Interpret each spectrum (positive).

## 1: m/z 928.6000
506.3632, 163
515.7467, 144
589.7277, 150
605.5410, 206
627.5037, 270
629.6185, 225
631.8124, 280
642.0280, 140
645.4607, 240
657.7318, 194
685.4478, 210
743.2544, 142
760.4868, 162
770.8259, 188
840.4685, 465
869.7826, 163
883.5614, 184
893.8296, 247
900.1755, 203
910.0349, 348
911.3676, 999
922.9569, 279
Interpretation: Tentative composition C49H87NO13P+. tR 2503 s.

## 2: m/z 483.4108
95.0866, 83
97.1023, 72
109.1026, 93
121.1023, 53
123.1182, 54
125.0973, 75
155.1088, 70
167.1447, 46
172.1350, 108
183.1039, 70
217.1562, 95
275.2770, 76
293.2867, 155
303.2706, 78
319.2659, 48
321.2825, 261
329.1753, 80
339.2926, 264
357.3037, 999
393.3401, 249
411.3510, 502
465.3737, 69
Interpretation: Low-mass fragments fit 155.1088 C9H15O2+, 123.1182 C9H15+, 121.1023 C9H13+, 109.1026 C8H13+, 97.1023 C7H13+, 95.0866 C7H11+. tR 2504 s.

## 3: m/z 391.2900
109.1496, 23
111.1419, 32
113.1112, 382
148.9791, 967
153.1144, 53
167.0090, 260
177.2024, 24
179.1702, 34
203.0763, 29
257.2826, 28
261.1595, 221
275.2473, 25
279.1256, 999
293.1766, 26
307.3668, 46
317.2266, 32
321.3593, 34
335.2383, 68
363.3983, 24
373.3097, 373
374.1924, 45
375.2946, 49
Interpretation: Tentative composition C24H39O4+. A better scan would help confirm this. Some main peaks are unassigned, so the spectrum may be mixed. tR 2517 s.

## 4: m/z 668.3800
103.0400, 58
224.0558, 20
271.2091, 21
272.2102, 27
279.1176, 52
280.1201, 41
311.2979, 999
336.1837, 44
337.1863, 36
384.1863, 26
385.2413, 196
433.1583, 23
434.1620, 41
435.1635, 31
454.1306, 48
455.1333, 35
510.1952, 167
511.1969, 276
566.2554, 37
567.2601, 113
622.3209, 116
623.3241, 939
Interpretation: Precursor loses C2H7N to 623.3241. Low-mass fragments fit 103.0400 C4H7O3+. tR 2532 s.

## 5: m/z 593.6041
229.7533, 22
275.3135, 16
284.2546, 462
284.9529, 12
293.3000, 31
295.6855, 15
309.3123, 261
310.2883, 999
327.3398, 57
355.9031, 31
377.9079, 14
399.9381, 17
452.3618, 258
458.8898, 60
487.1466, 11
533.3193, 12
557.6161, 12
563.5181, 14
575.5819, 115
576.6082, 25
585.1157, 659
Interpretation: Tentative composition C38H77N2O2+. A better scan would help confirm this. tR 2542 s.

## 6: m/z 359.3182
95.0866, 302 C7H11+
109.1023, 256 C8H13+
119.0868, 97 C9H11+
121.1025, 111 C9H13+
123.1181, 434 C9H15+
135.1186, 84 C10H15+
137.1339, 203 C10H17+
147.1186, 90 C11H15+
149.1342, 140 C11H17+
153.0925, 73 C9H13O2+
161.1344, 84 C12H17+
163.1498, 247 C12H19+
175.1500, 160 C13H19+
177.1659, 110 C13H21+
189.1657, 999 C14H21+
191.1817, 151 C14H23+
203.1815, 452
207.1762, 119
217.1974, 94
235.1719, 542
249.1877, 247
313.2921, 986
Interpretation: Tentative composition C21H43O4+. Another ion of the same compound would help confirm this. Confidence 0.53. tR 2571 s.

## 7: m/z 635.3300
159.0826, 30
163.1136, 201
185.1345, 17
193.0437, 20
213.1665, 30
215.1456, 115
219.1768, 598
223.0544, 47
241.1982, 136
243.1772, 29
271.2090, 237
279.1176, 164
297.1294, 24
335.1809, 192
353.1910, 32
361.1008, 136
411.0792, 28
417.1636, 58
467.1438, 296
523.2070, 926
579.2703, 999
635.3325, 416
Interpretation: Precursor loses C4H8 to 579.2703. Low-mass fragments fit 163.1136 C11H15O+. tR 2580 s.

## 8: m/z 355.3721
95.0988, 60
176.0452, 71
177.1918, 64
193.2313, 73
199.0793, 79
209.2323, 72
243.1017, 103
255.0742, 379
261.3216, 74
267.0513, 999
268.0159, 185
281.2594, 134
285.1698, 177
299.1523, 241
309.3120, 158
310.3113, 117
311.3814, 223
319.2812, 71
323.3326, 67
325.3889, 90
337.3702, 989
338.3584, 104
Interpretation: Likely siloxane background ion. A better scan would help confirm this. Confidence 0.93. tR 2588 s.

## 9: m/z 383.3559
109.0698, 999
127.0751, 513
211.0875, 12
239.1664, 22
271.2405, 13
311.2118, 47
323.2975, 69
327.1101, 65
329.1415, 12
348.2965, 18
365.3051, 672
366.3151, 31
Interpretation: Tentative composition C24H47O3+. A better scan would help confirm this. Some main peaks are unassigned, so the spectrum may be mixed. tR 2602 s.

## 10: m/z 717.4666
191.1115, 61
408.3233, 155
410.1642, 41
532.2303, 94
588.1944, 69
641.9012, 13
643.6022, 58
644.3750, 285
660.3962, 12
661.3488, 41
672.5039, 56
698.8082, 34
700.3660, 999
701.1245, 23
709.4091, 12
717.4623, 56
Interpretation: Tentative composition C42H61N4O6+. Another ion of the same compound would help confirm this. Some main peaks are unassigned, so the spectrum may be mixed. tR 2610 s.

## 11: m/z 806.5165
184.1422, 10
219.1572, 17
241.1193, 66 C9H18N2NaO4+
369.3284, 19
370.1802, 529 C20H24N3O4+
371.1849, 75
507.7156, 16
509.6733, 12
521.4242, 29
533.6198, 19
535.6368, 155
547.6001, 37
549.6315, 68
561.5813, 25
563.5914, 33
588.4103, 999
589.4083, 232
655.4113, 17
657.3417, 11
747.5143, 14
789.6498, 20
Interpretation: Likely formula C48H69N3O6 ([M+Na]+, ion C48H69N3NaO6+). Likely class: Benzene and substituted derivatives. A better scan would help confirm this. Confidence 0.75. tR 2614 s.
Possible structures for C48H69N3O6 [M+Na]+ (probability): Irganox 3114, CC(C)(C)c1cc(Cn2c(=O)n(Cc3cc(C(C)(C)C)c(O)c(C(C)(C)C)c3)c(=O)n(Cc3cc(C(C)(C)C)c(O)c(C(C)(C)C)c3)c2=O)cc(C(C)(C)C)c1O: 30%; none of these: 70%

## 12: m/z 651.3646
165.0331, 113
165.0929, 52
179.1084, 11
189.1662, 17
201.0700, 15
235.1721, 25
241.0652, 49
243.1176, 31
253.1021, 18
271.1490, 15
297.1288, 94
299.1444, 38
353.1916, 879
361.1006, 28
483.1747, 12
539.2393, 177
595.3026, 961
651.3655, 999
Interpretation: Precursor loses C4H8 to 595.3026. Ranked ion formulas (unconfirmed): C35H57O7P2+ (100% of fragment height). tR 2620 s.

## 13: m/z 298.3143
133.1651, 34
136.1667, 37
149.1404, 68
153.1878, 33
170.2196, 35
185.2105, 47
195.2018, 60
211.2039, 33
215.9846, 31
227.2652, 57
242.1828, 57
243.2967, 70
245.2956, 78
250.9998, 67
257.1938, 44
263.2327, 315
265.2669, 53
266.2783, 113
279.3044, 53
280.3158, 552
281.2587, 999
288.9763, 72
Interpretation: Tentative composition C19H40NO+. A better scan would help confirm this. tR 2628 s.

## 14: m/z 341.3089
95.0867, 117 C7H11+
97.1023, 65 C7H13+
103.0766, 17 C5H11O2+
109.1025, 86 C8H13+
111.1182, 34 C8H15+
117.0922, 8 C6H13O2+
121.1026, 6 C9H13+
123.1182, 51 C9H15+
125.0975, 5 C8H13O+
125.1340, 8 C9H17+
135.1184, 7 C10H15+
137.1339, 23 C10H17+
139.1130, 5 C9H15O+
149.1342, 6 C11H17+
151.1498, 9 C11H19+
165.1657, 6 C12H21+
187.1716, 6 C11H23O2+
201.1871, 6 C12H25O2+
249.2603, 10 C18H33+ (C3H8O3 lost)
267.2716, 30 C18H35O+ (C3H6O2 lost)
285.2823, 113 C18H37O2+ (C3H4O lost)
341.3090, 999 C21H41O3+ (precursor)
Interpretation: Likely the lipid MG 18:0 (C21H42O4, [M+H-H2O]+). Confidence 0.83. tR 2631 s.

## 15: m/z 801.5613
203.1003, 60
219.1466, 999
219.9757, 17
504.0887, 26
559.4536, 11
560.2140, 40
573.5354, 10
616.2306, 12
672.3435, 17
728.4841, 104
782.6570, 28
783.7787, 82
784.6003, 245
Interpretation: Tentative composition C48H73N4O6+. Another ion of the same compound would help confirm this. tR 2652 s.

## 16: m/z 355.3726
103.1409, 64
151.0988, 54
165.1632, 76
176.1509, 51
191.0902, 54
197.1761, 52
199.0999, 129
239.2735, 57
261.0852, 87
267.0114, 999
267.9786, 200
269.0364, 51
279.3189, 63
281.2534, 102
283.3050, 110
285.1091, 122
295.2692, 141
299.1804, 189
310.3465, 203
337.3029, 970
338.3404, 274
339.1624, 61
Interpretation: Likely siloxane background ion. A better scan would help confirm this. Confidence 0.93. tR 2656 s.

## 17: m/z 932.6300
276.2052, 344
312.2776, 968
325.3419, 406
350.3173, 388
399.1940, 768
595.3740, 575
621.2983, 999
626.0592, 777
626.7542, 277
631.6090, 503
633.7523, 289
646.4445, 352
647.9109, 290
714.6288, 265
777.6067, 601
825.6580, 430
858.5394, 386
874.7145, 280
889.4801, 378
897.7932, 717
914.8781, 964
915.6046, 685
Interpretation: Tentative composition C49H91NO13P+. tR 2662 s.

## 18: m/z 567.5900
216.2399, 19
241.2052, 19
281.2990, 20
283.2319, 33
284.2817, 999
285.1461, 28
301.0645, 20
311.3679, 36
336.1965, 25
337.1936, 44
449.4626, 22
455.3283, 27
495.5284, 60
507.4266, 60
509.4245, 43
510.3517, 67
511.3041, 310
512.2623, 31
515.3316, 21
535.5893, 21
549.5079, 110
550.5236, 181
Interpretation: Tentative composition C36H75N2O2+. A better scan would help confirm this. tR 2663 s.

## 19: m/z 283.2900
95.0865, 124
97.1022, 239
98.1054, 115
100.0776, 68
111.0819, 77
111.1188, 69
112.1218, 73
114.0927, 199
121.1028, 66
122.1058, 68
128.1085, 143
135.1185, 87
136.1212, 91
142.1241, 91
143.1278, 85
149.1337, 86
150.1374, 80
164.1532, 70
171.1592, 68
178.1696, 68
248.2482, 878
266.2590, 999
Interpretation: No confident match or formula. tR 2665 s.

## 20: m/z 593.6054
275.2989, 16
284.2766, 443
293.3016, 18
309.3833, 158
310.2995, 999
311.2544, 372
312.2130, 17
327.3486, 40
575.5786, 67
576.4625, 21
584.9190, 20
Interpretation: Tentative composition C38H77N2O2+. A better scan would help confirm this. tR 2667 s.

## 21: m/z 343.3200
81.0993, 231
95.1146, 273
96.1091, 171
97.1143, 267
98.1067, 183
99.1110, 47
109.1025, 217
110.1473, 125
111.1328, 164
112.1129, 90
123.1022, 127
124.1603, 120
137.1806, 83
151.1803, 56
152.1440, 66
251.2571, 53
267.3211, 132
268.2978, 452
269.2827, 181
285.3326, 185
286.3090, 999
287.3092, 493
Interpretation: Low-mass fragments fit 112.1129 C7H14N+, 109.1025 C8H13+. tR 2677 s.

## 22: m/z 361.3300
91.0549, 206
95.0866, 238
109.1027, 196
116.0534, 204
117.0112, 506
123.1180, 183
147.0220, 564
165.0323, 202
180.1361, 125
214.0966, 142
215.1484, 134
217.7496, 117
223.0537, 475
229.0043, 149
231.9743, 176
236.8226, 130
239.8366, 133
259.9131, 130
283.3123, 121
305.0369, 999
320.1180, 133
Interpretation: Low-mass fragments fit 123.1180 C9H15+, 109.1027 C8H13+, 95.0866 C7H11+, 91.0549 C7H7+. Possible markers: 91.0549 (benzyl or tropylium). tR 2686 s.

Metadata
Organism: Mus musculus
Instrument: LTQ Orbitrap Velos
Preparation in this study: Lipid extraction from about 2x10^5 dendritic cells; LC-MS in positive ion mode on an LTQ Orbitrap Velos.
Sample metadata: treatment: mock inoculum; time: 24 h; method: lipidomics, positive mode, LTQ Orbitrap Velos; material: dendritic cells
Study: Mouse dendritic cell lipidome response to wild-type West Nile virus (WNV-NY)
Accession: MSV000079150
